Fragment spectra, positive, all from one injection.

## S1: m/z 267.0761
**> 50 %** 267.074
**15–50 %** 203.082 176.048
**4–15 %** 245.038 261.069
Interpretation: The ion is C10H16N2NaO3S+. Another ion of the same compound would help confirm this. Eluted at 0.8 min.

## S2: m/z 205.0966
**> 50 %** 188.072 [C11H10NO2+ (loss of NH3)]
**15–50 %** 205.095 [C11H13N2O2+ (precursor)]
**4–15 %** 145.092 144.081 [C10H10N+ (loss of CH3NO2)] 190.071 189.072 133.971 146.066 143.072 170.055 188.006 164.016
Interpretation: C11H13N2O2+; most likely C11H12N2O2 as [M+H]+. No structure assigned. Eluted at 0.9 min.

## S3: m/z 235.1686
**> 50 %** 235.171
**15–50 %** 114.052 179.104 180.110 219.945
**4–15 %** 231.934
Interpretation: Ion formula probably C15H23O2+. This scan alone may not settle the call. Eluted at 0.9 min.

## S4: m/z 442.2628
**> 50 %** 230.110
**15–50 %** 326.176
**4–15 %** 227.028 [C8H7N2O6+] 227.108 245.081 389.848 231.127 327.179 197.127 [C10H17N2O2+] 244.125 [C5H18N5O6+] 247.128 [C10H19N2O5+] 213.084 283.105 [C11H15N4O5+] 351.022 169.134 [C9H17N2O+]
Interpretation: C20H36N5O6+; most likely C20H35N5O6 as [M+H]+. No structure assigned. This scan alone may not settle the call. Eluted at 1.7 min.
Chance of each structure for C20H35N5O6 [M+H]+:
- 0.08 CCC(C)C(N)C(=O)NC(C(=O)N1CCCC1C(=O)NC(CC(N)=O)C(=O)O)C(C)C (in silico)
- 0.04 CC(C)CC(N)C(=O)NC(C(=O)N1CCCC1C(=O)NC(CC(N)=O)C(=O)O)C(C)C (in silico)
- 0.88 something else

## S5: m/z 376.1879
**> 50 %** 261.125
**15–50 %** 376.187 [C19H26N3O5+ (precursor)] 233.130
**4–15 %** 262.126 279.132 [C14H19N2O4+ (loss of C5H7NO)] 116.069 [C5H10NO2+] 280.134 [C18H18NO2+ (loss of CH8N2O3)] 136.073 331.222 182.082 [C9H12NO3+] 294.988
**≤ 4 %** 234.129 355.179
Interpretation: Likely Pro-Tyr-Pro, O=C(NC(Cc1ccc(O)cc1)C(=O)N1CCCC1C(=O)O)C1CCCN1 or a close isomer (C19H25N3O5, [M+H]+). Eluted at 1.9 min.
Chance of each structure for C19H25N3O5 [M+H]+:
- 0.72 Pro-Tyr-Pro, O=C(NC(Cc1ccc(O)cc1)C(=O)N1CCCC1C(=O)O)C1CCCN1
- 0.28 something else

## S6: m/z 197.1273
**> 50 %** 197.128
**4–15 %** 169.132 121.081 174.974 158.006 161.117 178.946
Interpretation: The ion is C10H17N2O2+. This scan alone may not settle the call. Eluted at 1.9 min.

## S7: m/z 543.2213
**> 50 %** 283.106
**15–50 %** 284.108
**4–15 %** 363.087 [C21H15O6+] 244.139 230.929 283.048 320.927 345.098 283.071 285.113 373.170 125.074 442.987 451.942 505.841 282.174 335.095 473.960
Interpretation: The ion is C28H32N4NaO6+. This scan alone may not settle the call. Eluted at 2.0 min.

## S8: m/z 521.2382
**> 50 %** 261.126 [C19H17O+]
**15–50 %** 247.939
**4–15 %** 262.122 [C18H16NO+] 453.952 424.464 261.071 480.986 499.851 316.016 233.128 [C13H17N2O2+] 249.006 316.939 275.094 [C16H11N4O+] 317.128 203.141 [C14H19O+] 229.922 488.827 269.154 [C18H21O2+]
Interpretation: The ion is C28H33N4O6+. This scan alone may not settle the call. Eluted at 2.0 min.

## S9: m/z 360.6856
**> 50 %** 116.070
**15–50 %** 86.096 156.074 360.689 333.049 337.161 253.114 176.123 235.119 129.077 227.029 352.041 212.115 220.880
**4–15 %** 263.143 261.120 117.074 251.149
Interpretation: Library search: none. Formula: undetermined. By mass alone: 116.070 C5H10NO2+, 86.096 C5H12N+. Often a marker: 86.096 (leucine or isoleucine immonium); isomers are possible. Eluted at 2.0 min.

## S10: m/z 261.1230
**> 50 %** 261.124 [C14H17N2O3+ (precursor)]
**4–15 %** 136.076 [C8H10NO+]
**≤ 4 %** 233.123 214.914 219.991 137.081 125.072 [C6H9N2O+] 175.107 86.099 107.039 255.941 154.067 259.135 121.066 [C8H9O+] 219.102 [C13H15O3+ (loss of CH2N2)] 155.081 [C7H11N2O2+] 127.116 98.044
Interpretation: C14H17N2O3+; most likely C14H16N2O3 as [M+H]+. No structure assigned. Class: Carboxylic acids and derivatives. Eluted at 2.0 min.

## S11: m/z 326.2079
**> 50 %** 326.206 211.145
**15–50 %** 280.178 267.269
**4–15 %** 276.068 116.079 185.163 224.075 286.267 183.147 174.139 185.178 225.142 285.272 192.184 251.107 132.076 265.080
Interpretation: Ion formula probably C16H28N3O4+. This scan alone may not settle the call. Eluted at 2.2 min.

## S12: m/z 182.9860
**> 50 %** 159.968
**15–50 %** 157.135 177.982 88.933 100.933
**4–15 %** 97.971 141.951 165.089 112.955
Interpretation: Reads as inorganic or metal-containing ion. Eluted at 2.2 min.

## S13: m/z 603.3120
**> 50 %** 603.314 [C29H43N6O8+ (precursor)] 244.130
**15–50 %** 197.127 [C10H17N2O2+]
**4–15 %** 360.193 245.135 227.098 [C5H15N4O6+] 504.247 [C24H34N5O7+ (loss of C5H9NO)] 169.135 [C9H17N2O+] 233.129 147.074 407.193
**≤ 4 %** 293.057 408.194 560.968 148.073 440.087 136.075 459.217
Interpretation: Likely CC(C)C(N)C(=O)N1CCCC1C(=O)NC(Cc1ccc(O)cc1)C(=O)N1CCCC1C(=O)NC(CCC(N)=O)C(=O)O or a close isomer (C29H42N6O8, [M+H]+). Eluted at 2.2 min.
Chance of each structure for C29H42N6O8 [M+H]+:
- 0.76 CC(C)C(N)C(=O)N1CCCC1C(=O)NC(Cc1ccc(O)cc1)C(=O)N1CCCC1C(=O)NC(CCC(N)=O)C(=O)O
- 0.24 something else

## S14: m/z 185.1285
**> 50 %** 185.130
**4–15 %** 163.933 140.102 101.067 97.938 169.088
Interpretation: Ion formula probably C9H17N2O2+. This scan alone may not settle the call. Eluted at 2.2 min.

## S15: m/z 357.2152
**> 50 %** 148.061 [C5H10NO4+]
**15–50 %** 226.121 [C15H16NO+] 212.141 87.099 263.139 [C14H19N2O3+ (loss of C2H10N2O2)] 102.059 148.036 [C3H6N3O4+] 243.159 129.098 228.170 [C11H22N3O2+] 294.151 311.196 217.134 [C13H17N2O+] 292.180 319.223 115.062 181.127 214.139
Interpretation: The ion is C16H29N4O5+. This scan alone may not settle the call. Eluted at 2.3 min.

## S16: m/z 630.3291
**> 50 %** 630.327 [C30H44N7O8+ (precursor)]
**15–50 %** 244.133
**4–15 %** 627.371 337.191 239.112 457.395 628.372 614.278 415.192 395.970 277.035 214.123 494.216 217.128 [C8H17N4O3+] 222.119 [C6H16N5O4+] 274.095 245.133 284.132
Interpretation: C30H44N7O8+; most likely C30H43N7O8 as [M+H]+. No structure assigned. This scan alone may not settle the call. Eluted at 2.3 min.
Chance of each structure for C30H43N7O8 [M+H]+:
- 0.16 NCCCCC(NC(=O)C1CCC(=O)N1)C(=O)NC(Cc1ccccc1)C(=O)N1CCCC1C(=O)NC(CCC(N)=O)C(=O)O (in silico)
- 0.84 something else

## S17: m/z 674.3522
**> 50 %** 244.128
**15–50 %** 674.354 [C32H48N7O9+ (precursor)] 504.249 233.121 [C8H17N4O4+] 245.126 408.189
**4–15 %** 171.124 [C7H15N4O+] 95.078 225.022 235.145 268.172 459.226 [C23H31N4O6+] 234.126 351.185 226.119 627.269 250.908 261.126 [C19H17O+]
Interpretation: C32H48N7O9+; most likely C32H47N7O9 as [M+H]+. No structure assigned. This scan alone may not settle the call. Eluted at 2.3 min.
Chance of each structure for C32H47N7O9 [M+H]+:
- 0.25 CC(N)C(=O)NC(C(=O)N1CCCC1C(=O)NC(Cc1ccc(O)cc1)C(=O)N1CCCC1C(=O)NC(CCC(N)=O)C(=O)O)C(C)C
- 0.75 something else

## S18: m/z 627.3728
**> 50 %** 244.128 [C10H18N3O4+] 627.373 [C29H51N6O9+ (precursor)]
**15–50 %** 312.193 240.132 245.133 183.152 211.140 [C6H19N4O4+]
**4–15 %** 411.264 [C18H39N2O8+] 258.164 227.102 391.194 387.207 528.300 [C24H42N5O8+ (loss of C5H9NO)] 222.120 [C6H16N5O4+] 217.091 101.070 [C4H9N2O+] 217.131 414.201 [C17H28N5O7+]
Interpretation: C29H51N6O9+; most likely C29H50N6O9 as [M+H]+. No structure assigned. This scan alone may not settle the call. Eluted at 2.4 min.
Chance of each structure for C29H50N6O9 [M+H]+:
- 0.14 CCC(C)C(NC(=O)C1CCCN1C(=O)C(N)C(C)C)C(=O)NC(C(=O)N1CCCC1C(=O)NC(C(=O)O)C(C)O)C(C)O
- 0.86 something else

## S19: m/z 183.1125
**> 50 %** 183.113 [C9H15N2O2+ (precursor)] 155.118 [C8H15N2O+ (loss of CO)]
**15–50 %** 159.969 177.976
**4–15 %** 125.070 [C6H9N2O+ (loss of C3H6O)] 127.124 [C7H15N2+ (loss of C2O2)] 155.080 [C7H11N2O2+ (loss of C2H4)] 142.961 160.967 123.079 [C8H11O+ (loss of CH4N2O)] 179.930 159.947
Interpretation: C9H15N2O2+; most likely C9H14N2O2 as [M+H]+. No structure assigned. This scan alone may not settle the call. Eluted at 2.4 min.

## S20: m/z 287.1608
**> 50 %** 116.070 [C5H10NO2+]
**15–50 %** 120.079 [C8H10N+] 214.136 181.096 [C9H13N2O2+] 266.168
**4–15 %** 244.134 245.863 245.131 112.085 197.106 [C13H13N2+ (loss of H10O5)] 217.075 285.284 264.005
**≤ 4 %** 269.234
Interpretation: C13H23N2O5+; most likely C13H22N2O5 as [M+H]+. No structure assigned. This scan alone may not settle the call. Eluted at 2.4 min.

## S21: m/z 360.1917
**> 50 %** 360.192 [C19H26N3O4+ (precursor)] 245.127 [C14H17N2O2+] 217.134 [C13H17N2O+]
**15–50 %** 263.139 [C14H19N2O3+ (loss of C5H7NO)] 116.071 [C5H10NO2+] 246.132
**4–15 %** 264.141 218.136
Interpretation: Likely Pro-Phe-Pro, O=C(NC(Cc1ccccc1)C(=O)N1CCCC1C(=O)O)C1CCCN1 or a close isomer (C19H25N3O4, [M+H]+). Class: Polypeptides. Eluted at 2.4 min.
Chance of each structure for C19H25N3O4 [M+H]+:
- 0.71 Pro-Phe-Pro, O=C(NC(Cc1ccccc1)C(=O)N1CCCC1C(=O)O)C1CCCN1
- 0.08 Phe-Pro-Pro, NC(Cc1ccccc1)C(=O)N1CCCC1C(=O)N1CCCC1C(=O)O
- 0.21 something else

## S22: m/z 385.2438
**> 50 %** 215.138 [C10H19N2O3+] 385.243 [C18H33N4O5+ (precursor)]
**15–50 %** 314.172 [C14H24N3O5+ (loss of C4H9N)] 272.160 296.161 [C14H22N3O4+ (loss of C4H11NO)] 217.124 383.180 235.123 367.226 234.140 346.160 117.068 [C9H9+] 110.071 [C5H8N3+] 267.130 [C13H19N2O4+]
**4–15 %** 166.067 326.043 101.069 [C4H9N2O+] 266.107
Interpretation: C18H33N4O5+; most likely C18H32N4O5 as [M+H]+. No structure assigned. Class: Polypeptides. This scan alone may not settle the call. Eluted at 2.4 min.
Chance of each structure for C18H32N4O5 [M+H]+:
- 0.06 CCC(C)C(N)C(=O)NCC(=O)N1CCCC1C(=O)NC(C(=O)O)C(C)C (in silico)
- 0.06 CC(C)CC(N)C(=O)NCC(=O)N1CCCC1C(=O)NC(C(=O)O)C(C)C (in silico)
- 0.88 something else

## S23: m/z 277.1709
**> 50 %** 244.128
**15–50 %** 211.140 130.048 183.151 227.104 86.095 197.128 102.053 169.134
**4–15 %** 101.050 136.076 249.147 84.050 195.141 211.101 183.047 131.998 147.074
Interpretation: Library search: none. Formula: undetermined. By mass alone: 147.074 C5H11N2O3+, 102.053 C4H8NO2+, 86.095 C5H12N+. Often a marker: 86.095 (leucine or isoleucine immonium); isomers are possible. Eluted at 2.4 min.

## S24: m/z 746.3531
**> 50 %** 746.350 [C35H52N7O9S+ (precursor)]
**15–50 %** 244.165 [C11H22N3O3+] 682.355 244.142 [C14H18N3O+] 488.275 217.126 272.156 129.100 259.078 483.251
**4–15 %** 509.286 683.381 [C35H51N6O8+ (loss of HNOS)] 292.114 404.149 410.958 562.979 246.132 593.265
Interpretation: C35H52N7O9S+; most likely C35H51N7O9S as [M+H]+. No structure assigned. This scan alone may not settle the call. Eluted at 2.5 min.
Chance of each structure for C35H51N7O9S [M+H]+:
- 0.18 CS(=O)CCC(NC(=O)C1CCC(=O)N1)C(=O)N1CCCC1C(=O)NC(Cc1ccccc1)C(=O)N1CCCC1C(=O)NC(CCCCN)C(=O)O (in silico)
- 0.82 something else

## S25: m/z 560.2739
**> 50 %** 560.276 [C27H38N5O8+ (precursor)] 245.113 [C10H17N2O5+]
**15–50 %** 246.127 [C18H16N+] 280.148 [C10H22N3O6+] 120.083
**4–15 %** 317.158 387.035 557.315 338.080 393.182 303.150 555.793 404.169 [C21H26NO7+] 205.097 [C11H13N2O2+] 316.169 275.041 343.184 347.996
Interpretation: [M+H]+ of C27H37N5O8; a weak lead is CC(N)C(=O)N1CCCC1C(=O)NC(Cc1ccccc1)C(=O)N1CCCC1C(=O)NC(CCC(=O)O)C(=O)O or something close to it. This scan alone may not settle the call. Eluted at 2.5 min.
Chance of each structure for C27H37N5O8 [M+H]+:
- 0.62 CC(N)C(=O)N1CCCC1C(=O)NC(Cc1ccccc1)C(=O)N1CCCC1C(=O)NC(CCC(=O)O)C(=O)O
- 0.38 something else

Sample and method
Sample origin: Staphylococcus aureus
MS platform: maXis
Study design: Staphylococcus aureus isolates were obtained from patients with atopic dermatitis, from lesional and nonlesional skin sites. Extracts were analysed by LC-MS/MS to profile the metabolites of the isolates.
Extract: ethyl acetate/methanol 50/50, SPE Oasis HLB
Clinical group: atopic dermatitis
Material: bacterial isolate extract
Title: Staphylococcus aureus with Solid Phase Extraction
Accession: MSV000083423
